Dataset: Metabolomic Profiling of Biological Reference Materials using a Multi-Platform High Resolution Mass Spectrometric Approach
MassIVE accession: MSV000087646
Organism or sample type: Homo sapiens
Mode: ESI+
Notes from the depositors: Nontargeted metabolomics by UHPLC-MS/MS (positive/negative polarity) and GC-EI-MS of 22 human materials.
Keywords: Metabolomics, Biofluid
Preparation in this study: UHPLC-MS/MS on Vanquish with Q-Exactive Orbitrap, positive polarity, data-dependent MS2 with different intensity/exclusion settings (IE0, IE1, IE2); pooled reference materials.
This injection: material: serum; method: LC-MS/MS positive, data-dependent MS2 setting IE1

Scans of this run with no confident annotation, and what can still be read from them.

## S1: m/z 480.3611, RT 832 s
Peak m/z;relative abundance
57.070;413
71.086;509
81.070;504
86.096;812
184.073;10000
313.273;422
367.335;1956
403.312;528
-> Low-mass fragments fit 86.096 C5H12N+, 81.070 C6H9+, 71.086 C5H11+. No formula scored well. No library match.

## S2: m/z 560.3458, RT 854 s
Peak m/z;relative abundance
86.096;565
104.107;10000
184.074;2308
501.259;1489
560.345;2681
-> Low-mass fragments fit 104.107 C5H14NO+, 86.096 C5H12N+. Possible markers: 104.107 (choline). Formula candidates: C27H51N3O7P+ 0.16. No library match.

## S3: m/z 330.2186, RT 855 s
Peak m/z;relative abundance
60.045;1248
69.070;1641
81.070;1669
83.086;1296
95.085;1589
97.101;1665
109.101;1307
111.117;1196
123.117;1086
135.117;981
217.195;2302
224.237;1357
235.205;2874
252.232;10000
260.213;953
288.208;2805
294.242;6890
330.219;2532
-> Mass differences fit HCl to 294.242, C2H2O to 288.208. Low-mass fragments fit 135.117 C10H15+, 123.117 C9H15+, 111.117 C8H15+, 109.101 C8H13+, 97.101 C7H13+, 95.085 C7H11+, 83.086 C6H11+, 81.070 C6H9+, 69.070 C5H9+, 60.045 C2H6NO+. No formula scored well. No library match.

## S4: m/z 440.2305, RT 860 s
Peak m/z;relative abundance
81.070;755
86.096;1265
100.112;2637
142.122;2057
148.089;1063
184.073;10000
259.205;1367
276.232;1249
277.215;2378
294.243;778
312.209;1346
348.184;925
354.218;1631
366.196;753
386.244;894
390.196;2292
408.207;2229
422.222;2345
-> Low-mass fragments fit 142.122 C8H16NO+, 100.112 C6H14N+, 86.096 C5H12N+, 81.070 C6H9+. No formula scored well. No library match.

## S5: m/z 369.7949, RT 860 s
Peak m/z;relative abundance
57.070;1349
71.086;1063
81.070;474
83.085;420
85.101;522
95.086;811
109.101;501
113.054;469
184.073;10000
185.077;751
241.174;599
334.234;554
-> Low-mass fragments fit 109.101 C8H13+, 95.086 C7H11+, 85.101 C6H13+, 71.086 C5H11+, 57.070 C4H9+. No formula scored well. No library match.

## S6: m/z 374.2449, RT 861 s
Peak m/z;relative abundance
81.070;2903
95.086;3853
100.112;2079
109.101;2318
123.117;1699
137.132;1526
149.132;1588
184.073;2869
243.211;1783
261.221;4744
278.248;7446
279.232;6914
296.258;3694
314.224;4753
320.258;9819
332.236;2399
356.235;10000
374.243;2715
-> Mass differences fit H2O to 356.235, C2H2O to 332.236, C2H4O2 to 314.224. Low-mass fragments fit 149.132 C11H17+, 137.132 C10H17+, 123.117 C9H15+, 109.101 C8H13+, 100.112 C6H14N+, 95.086 C7H11+, 81.070 C6H9+. Formula candidates: C20H37ClNO3+ 0.20. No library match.

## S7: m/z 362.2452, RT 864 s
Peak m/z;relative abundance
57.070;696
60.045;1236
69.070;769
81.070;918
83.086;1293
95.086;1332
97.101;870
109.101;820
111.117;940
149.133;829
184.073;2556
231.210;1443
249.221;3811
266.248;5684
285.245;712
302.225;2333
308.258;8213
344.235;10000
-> Mass differences fit H2O to 344.235, C2H4O2 to 302.225. Low-mass fragments fit 149.133 C11H17+, 111.117 C8H15+, 109.101 C8H13+, 97.101 C7H13+, 95.086 C7H11+, 83.086 C6H11+, 81.070 C6H9+, 69.070 C5H9+, 60.045 C2H6NO+, 57.070 C4H9+. No formula scored well. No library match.

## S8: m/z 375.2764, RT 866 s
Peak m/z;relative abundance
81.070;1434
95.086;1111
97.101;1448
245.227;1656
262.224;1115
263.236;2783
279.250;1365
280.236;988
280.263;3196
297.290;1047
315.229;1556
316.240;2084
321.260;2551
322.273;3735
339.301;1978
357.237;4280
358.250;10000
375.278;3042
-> Mass differences fit NH3 to 358.250. Low-mass fragments fit 97.101 C7H13+, 95.086 C7H11+, 81.070 C6H9+. No formula scored well. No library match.

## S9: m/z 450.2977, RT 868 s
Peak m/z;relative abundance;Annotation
57.070;1333;C4H9+
69.070;1224;C5H9+
81.070;1024;C6H9+
83.085;1252;C6H11+
95.085;844;C7H11+
97.101;1304;C7H13+
184.073;10000;C5H15NO4P+
263.238;1146;C18H31O+
277.216;1998;
280.263;1995;C18H34NO+
316.240;842;
322.273;2781;C20H36NO2+
354.299;1050;C21H40NO3+
358.251;4109;C19H37NO3P+
394.190;1847;
396.311;3850;
432.165;1387;
432.287;1263;C22H43NO5P+
-> Best ion formula, uncertain: C22H45NO6P+.

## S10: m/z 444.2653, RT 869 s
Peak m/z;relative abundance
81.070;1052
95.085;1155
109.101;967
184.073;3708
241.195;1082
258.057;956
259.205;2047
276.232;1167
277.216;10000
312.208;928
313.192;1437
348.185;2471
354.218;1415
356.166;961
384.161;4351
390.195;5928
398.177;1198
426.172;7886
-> Low-mass fragments fit 109.101 C8H13+, 95.085 C7H11+, 81.070 C6H9+. No formula scored well. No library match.

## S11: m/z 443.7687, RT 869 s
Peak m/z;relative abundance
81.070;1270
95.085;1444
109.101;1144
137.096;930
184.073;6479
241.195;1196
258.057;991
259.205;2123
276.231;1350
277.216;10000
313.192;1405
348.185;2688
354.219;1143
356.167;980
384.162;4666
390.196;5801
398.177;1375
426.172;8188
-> Low-mass fragments fit 137.096 C9H13O+, 109.101 C8H13+, 95.085 C7H11+, 81.070 C6H9+. No formula scored well. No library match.

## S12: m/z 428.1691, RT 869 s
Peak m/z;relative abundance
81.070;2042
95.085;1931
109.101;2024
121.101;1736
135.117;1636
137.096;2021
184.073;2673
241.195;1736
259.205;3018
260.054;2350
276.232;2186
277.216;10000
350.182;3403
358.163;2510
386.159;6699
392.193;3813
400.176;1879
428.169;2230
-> Mass differences fit HCl to 392.193, C2H2O to 386.159. Low-mass fragments fit 137.096 C9H13O+, 135.117 C10H15+, 121.101 C9H13+, 109.101 C8H13+, 95.085 C7H11+, 81.070 C6H9+. No formula scored well. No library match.

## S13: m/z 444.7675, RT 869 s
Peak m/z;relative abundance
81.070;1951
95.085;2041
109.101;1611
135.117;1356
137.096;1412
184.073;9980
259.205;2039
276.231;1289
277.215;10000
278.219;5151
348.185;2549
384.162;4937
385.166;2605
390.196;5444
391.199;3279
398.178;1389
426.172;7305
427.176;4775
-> Low-mass fragments fit 137.096 C9H13O+, 135.117 C10H15+, 109.101 C8H13+, 95.085 C7H11+, 81.070 C6H9+. No formula scored well. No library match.

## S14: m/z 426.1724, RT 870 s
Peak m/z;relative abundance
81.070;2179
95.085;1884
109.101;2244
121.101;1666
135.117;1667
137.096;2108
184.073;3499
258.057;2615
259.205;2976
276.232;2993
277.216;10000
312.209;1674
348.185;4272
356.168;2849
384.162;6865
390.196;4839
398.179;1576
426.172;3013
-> Mass differences fit CO to 398.179, HCl to 390.196, C2H2O to 384.162. Low-mass fragments fit 137.096 C9H13O+, 135.117 C10H15+, 121.101 C9H13+, 109.101 C8H13+, 95.085 C7H11+, 81.070 C6H9+. No formula scored well. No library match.

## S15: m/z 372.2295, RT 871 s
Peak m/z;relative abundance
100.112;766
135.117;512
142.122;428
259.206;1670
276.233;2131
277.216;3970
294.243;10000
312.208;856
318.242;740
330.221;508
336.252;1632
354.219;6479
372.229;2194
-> Mass differences fit H2O to 354.219, HCl to 336.252. Low-mass fragments fit 135.117 C10H15+, 100.112 C6H14N+. Formula candidates: C19H35NO4P+ 0.47. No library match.

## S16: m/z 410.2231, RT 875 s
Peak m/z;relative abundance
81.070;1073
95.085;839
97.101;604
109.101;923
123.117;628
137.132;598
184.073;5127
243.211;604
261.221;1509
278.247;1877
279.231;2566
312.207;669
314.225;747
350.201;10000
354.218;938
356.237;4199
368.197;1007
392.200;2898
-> Low-mass fragments fit 137.132 C10H17+, 123.117 C9H15+, 109.101 C8H13+, 97.101 C7H13+, 95.085 C7H11+, 81.070 C6H9+. No formula scored well. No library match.

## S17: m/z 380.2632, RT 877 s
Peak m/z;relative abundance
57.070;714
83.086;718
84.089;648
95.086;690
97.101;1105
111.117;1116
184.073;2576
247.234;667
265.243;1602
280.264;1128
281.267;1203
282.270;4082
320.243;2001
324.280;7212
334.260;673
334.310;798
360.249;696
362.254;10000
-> Mass differences fit C2H4O2 to 320.243. Low-mass fragments fit 111.117 C8H15+, 97.101 C7H13+, 95.086 C7H11+, 83.086 C6H11+, 57.070 C4H9+. No formula scored well. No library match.

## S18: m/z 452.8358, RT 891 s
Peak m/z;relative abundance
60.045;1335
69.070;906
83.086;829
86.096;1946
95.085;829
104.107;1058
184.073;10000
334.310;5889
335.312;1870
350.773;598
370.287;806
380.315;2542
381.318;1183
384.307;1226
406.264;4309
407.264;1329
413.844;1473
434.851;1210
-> Low-mass fragments fit 104.107 C5H14NO+, 95.085 C7H11+, 86.096 C5H12N+, 83.086 C6H11+, 69.070 C5H9+, 60.045 C2H6NO+. No formula scored well. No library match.

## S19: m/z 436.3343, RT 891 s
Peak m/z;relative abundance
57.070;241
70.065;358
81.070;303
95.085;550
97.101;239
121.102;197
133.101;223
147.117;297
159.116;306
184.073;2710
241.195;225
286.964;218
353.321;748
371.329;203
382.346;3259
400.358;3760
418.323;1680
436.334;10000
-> Mass differences fit H2O to 418.323, HCl to 400.358. Low-mass fragments fit 159.116 C12H15+, 147.117 C11H15+, 133.101 C10H13+, 121.102 C9H13+, 97.101 C7H13+, 95.085 C7H11+, 81.070 C6H9+, 70.065 C4H8N+, 57.070 C4H9+. No formula scored well. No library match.

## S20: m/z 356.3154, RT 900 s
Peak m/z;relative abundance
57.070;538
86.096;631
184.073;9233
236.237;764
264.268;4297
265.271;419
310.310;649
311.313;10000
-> Low-mass fragments fit 86.096 C5H12N+, 57.070 C4H9+. No formula scored well. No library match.

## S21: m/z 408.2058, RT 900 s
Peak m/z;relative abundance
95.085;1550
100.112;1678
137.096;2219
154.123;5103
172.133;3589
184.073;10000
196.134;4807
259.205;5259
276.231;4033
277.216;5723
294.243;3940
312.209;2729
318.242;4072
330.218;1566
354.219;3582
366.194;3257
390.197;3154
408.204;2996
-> Low-mass fragments fit 172.133 C9H18NO2+, 154.123 C9H16NO+, 137.096 C9H13O+, 100.112 C6H14N+, 95.085 C7H11+. No formula scored well. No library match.

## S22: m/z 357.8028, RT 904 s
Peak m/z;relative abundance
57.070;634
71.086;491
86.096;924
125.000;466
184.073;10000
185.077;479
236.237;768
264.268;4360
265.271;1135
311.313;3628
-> Low-mass fragments fit 86.096 C5H12N+, 57.070 C4H9+. No formula scored well. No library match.

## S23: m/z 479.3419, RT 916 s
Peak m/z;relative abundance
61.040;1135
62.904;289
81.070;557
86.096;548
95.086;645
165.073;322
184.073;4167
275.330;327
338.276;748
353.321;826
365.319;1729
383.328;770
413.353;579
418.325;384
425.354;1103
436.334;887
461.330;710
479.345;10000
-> Low-mass fragments fit 95.086 C7H11+, 86.096 C5H12N+, 81.070 C6H9+. No formula scored well. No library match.

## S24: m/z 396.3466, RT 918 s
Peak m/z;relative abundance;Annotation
184.074;1232;
350.341;10000;C23H44NO+
396.347;2036;C24H46NO3+ precursor
-> A weak lead: FA 18:1 amide of leucine, C24H45NO3, [M+H]+.

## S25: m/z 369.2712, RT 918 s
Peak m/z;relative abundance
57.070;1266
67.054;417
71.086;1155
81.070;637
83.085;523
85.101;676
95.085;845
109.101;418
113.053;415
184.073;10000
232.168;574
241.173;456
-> Low-mass fragments fit 95.085 C7H11+, 85.101 C6H13+, 83.085 C6H11+, 81.070 C6H9+, 71.086 C5H11+, 57.070 C4H9+. No formula scored well. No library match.
